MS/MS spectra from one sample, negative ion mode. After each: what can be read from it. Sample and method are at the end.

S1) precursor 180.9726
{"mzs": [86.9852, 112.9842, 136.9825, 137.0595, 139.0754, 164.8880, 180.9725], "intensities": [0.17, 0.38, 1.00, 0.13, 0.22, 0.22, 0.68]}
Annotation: Reads as inorganic or metal-containing ion. Confidence 0.80. The spectrum may be mixed. RT 979 s. Energy setting: 21.5.

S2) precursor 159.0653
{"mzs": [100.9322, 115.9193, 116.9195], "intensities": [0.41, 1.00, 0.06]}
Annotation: Reads as inorganic or metal-containing ion. Confidence 0.80. The spectrum may be mixed. RT 979 s. Energy setting: 21.5.

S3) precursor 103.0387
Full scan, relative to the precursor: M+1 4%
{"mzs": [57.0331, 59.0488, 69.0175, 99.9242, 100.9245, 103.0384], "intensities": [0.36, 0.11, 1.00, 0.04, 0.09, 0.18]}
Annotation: Precursor loses CO2 to 59.0488, CH2O2 to 57.0331. Formula: undetermined. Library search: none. RT 981 s. Energy setting: 21.5.

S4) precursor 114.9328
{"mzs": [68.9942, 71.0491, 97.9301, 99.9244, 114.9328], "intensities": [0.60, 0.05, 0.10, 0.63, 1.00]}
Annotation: Reads as inorganic or metal-containing ion. This scan alone may not settle the call. Confidence 0.78. The spectrum may be mixed. RT 976 s. Energy setting: 21.5.

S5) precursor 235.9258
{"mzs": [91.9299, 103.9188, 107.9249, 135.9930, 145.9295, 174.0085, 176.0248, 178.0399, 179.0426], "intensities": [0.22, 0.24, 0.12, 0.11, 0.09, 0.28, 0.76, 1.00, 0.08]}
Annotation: Reads as inorganic or metal-containing ion. This scan alone may not settle the call. Confidence 0.78. The spectrum may be mixed. RT 981 s. Energy setting: 21.5.

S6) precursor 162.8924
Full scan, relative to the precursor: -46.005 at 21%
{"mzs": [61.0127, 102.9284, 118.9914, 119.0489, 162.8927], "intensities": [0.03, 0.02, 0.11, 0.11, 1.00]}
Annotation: Reads as inorganic or metal-containing ion. This scan alone may not settle the call. Confidence 0.78. RT 981 s. Energy setting: 21.5.

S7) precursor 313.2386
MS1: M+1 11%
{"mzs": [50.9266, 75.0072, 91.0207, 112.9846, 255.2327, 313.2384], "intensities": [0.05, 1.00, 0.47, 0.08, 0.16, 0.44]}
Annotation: Ion C18H33O4-, likely [M-H]- of C18H34O4; structure open. Much of the strong signal is not assigned to this ion. RT 978 s. Energy setting: 21.5.

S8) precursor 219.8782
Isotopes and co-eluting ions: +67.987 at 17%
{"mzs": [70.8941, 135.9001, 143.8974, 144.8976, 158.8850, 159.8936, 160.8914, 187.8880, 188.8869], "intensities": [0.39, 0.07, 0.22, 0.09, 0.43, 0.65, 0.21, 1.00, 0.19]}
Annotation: Reads as inorganic or metal-containing ion. Confidence 0.80. RT 983 s. Energy setting: 21.5.

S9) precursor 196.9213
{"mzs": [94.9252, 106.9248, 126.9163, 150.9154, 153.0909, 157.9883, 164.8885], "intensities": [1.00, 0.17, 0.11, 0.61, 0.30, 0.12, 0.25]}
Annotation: Reads as inorganic or metal-containing ion. Confidence 0.80. RT 982 s. Energy setting: 21.5.

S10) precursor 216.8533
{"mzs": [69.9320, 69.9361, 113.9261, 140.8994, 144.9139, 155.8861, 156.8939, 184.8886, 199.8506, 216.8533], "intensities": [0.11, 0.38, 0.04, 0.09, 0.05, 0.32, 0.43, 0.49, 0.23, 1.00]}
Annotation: Reads as inorganic or metal-containing ion. Confidence 0.80. The spectrum may be mixed. RT 983 s. Energy setting: 21.5.

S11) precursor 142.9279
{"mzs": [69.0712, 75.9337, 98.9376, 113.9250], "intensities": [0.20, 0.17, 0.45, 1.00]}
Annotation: Reads as inorganic or metal-containing ion. Confidence 0.80. The spectrum may be mixed. RT 982 s. Energy setting: 21.5.

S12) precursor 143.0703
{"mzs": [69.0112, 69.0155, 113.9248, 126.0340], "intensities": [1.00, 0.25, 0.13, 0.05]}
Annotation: Reads as inorganic or metal-containing ion. This scan alone may not settle the call. Confidence 0.78. The spectrum may be mixed. RT 978 s. Energy setting: 21.5.

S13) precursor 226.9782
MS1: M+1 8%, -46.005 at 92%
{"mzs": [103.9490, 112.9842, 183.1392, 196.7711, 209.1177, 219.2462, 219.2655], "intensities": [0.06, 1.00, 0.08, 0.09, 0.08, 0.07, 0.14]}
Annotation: Reads as inorganic or metal-containing ion. This scan alone may not settle the call. Confidence 0.78. RT 981 s. Energy setting: 21.5.

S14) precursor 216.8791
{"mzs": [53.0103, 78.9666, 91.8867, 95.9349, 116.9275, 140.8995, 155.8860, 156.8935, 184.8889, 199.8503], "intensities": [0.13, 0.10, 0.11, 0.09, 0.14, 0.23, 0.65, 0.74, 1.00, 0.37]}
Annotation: Reads as inorganic or metal-containing ion. Confidence 0.80. The spectrum may be mixed. RT 979 s. Energy setting: 21.5.

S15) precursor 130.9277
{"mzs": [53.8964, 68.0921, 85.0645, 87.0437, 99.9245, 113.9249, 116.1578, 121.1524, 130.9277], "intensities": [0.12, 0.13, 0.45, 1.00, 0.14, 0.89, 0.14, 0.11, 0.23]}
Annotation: Reads as inorganic or metal-containing ion. Confidence 0.80. The spectrum may be mixed. RT 983 s. Energy setting: 21.5.

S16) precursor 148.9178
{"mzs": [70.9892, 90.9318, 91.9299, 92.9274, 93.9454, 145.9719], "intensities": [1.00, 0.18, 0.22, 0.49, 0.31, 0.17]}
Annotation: Reads as inorganic or metal-containing ion. This scan alone may not settle the call. Confidence 0.78. The spectrum may be mixed. RT 981 s. Energy setting: 21.5.

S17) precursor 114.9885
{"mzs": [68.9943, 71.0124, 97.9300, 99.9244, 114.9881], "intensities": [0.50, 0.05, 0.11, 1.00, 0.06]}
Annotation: Reads as inorganic or metal-containing ion. This scan alone may not settle the call. Confidence 0.78. The spectrum may be mixed. RT 983 s. Energy setting: 21.5.

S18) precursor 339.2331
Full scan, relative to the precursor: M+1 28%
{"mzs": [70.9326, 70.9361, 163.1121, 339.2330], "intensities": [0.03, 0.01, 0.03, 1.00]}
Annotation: Composition C23H31O2-; not identified further. This scan alone may not settle the call. RT 980 s. Energy setting: 21.5.

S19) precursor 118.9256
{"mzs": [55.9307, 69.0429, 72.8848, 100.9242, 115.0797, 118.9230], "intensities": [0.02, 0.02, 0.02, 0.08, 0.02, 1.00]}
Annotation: Reads as inorganic or metal-containing ion. Confidence 0.65. The spectrum may be mixed. RT 978 s. Energy setting: 21.5.

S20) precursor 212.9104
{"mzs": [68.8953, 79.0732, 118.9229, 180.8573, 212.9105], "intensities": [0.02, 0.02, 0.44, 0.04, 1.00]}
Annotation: Reads as inorganic or metal-containing ion. Confidence 0.65. RT 978 s. Energy setting: 21.5.

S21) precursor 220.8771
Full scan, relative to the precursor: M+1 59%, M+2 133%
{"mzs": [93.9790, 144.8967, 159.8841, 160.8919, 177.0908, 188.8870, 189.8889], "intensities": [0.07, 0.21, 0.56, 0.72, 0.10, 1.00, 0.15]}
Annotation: Reads as inorganic or metal-containing ion. Confidence 0.80. RT 983 s. Energy setting: 21.5.

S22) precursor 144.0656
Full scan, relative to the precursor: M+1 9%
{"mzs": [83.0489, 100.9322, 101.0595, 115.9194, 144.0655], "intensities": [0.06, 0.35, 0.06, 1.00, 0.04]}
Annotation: Reads as inorganic or metal-containing ion. Confidence 0.80. RT 980 s. Energy setting: 21.5.

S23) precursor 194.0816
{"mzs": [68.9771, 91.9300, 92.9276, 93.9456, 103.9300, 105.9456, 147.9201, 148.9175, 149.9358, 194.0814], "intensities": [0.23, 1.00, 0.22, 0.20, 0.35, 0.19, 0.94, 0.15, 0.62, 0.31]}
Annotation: Reads as inorganic or metal-containing ion. Confidence 0.80. The spectrum may be mixed. RT 982 s. Energy setting: 21.5.

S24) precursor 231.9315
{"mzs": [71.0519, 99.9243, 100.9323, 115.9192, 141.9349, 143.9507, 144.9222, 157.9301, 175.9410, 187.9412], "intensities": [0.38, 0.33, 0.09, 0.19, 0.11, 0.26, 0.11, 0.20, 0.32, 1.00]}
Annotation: Reads as inorganic or metal-containing ion. Confidence 0.80. RT 979 s. Energy setting: 21.5.

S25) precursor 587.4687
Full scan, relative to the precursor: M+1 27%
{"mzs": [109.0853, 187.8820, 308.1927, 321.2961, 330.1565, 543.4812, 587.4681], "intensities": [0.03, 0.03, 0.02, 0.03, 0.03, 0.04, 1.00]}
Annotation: Tentative composition C37H63O5-. This scan alone may not settle the call. RT 978 s. Energy setting: 21.5.

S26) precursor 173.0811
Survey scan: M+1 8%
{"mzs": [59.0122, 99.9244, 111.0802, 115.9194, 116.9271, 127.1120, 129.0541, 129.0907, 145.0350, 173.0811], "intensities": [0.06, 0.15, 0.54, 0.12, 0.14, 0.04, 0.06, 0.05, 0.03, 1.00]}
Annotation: Reads as inorganic or metal-containing ion. This scan alone may not settle the call. Confidence 0.78. RT 983 s. Energy setting: 21.5.

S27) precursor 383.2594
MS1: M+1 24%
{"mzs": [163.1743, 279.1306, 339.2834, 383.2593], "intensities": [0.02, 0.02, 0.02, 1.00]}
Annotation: Tentative composition C25H35O3-. RT 979 s. Energy setting: 21.5.

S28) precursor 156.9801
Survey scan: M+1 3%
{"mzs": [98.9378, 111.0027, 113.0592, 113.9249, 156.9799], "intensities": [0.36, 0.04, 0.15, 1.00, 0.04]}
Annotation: Reads as inorganic or metal-containing ion. Confidence 0.80. RT 978 s. Energy setting: 21.5.

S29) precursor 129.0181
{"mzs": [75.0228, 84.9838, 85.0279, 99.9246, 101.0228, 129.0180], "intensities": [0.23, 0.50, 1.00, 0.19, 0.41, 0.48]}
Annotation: Reads as inorganic or metal-containing ion. This scan alone may not settle the call. Confidence 0.78. The spectrum may be mixed. RT 978 s. Energy setting: 21.5.

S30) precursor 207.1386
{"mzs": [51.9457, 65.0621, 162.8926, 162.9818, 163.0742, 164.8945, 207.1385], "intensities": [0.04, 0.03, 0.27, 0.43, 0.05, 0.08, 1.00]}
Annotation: Reads as inorganic or metal-containing ion. Confidence 0.80. The spectrum may be mixed. RT 977 s. Energy setting: 21.5.

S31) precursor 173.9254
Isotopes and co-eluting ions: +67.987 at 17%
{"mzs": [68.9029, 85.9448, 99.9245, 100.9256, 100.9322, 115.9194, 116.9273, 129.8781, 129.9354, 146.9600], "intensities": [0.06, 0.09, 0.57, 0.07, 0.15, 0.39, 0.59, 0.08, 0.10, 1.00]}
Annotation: Reads as inorganic or metal-containing ion. Confidence 0.80. RT 983 s. Energy setting: 21.5.

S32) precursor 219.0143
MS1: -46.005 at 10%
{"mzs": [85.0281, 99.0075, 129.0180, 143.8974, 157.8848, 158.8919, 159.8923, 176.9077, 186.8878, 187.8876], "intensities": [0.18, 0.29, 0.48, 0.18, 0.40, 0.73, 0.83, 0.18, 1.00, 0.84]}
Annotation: Reads as inorganic or metal-containing ion. Confidence 0.80. RT 980 s. Energy setting: 21.5.

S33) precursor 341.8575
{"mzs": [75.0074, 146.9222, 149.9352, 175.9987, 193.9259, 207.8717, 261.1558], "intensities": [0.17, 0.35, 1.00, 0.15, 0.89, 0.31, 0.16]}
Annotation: Reads as inorganic or metal-containing ion. Confidence 0.80. RT 978 s. Energy setting: 21.5.

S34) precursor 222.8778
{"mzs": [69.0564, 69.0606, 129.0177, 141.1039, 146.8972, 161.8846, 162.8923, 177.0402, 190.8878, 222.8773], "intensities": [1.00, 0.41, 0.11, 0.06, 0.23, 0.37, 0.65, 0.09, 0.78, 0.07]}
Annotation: Reads as inorganic or metal-containing ion. Confidence 0.80. RT 979 s. Energy setting: 21.5.

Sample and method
Organism: Solanum lycopersicum
Mass spectrometer: Thermo Q Exactive Plus Orbitrap
Study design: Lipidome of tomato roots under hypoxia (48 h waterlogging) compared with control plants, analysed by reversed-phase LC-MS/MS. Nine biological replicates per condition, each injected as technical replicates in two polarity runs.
Sample metadata: strain: Moneymaker; method: C30 reversed phase, negative mode; material: roots; treatment: hypoxia (48 h waterlogging); extract: isopropanol/chloroform/methanol lipid extraction
Dataset: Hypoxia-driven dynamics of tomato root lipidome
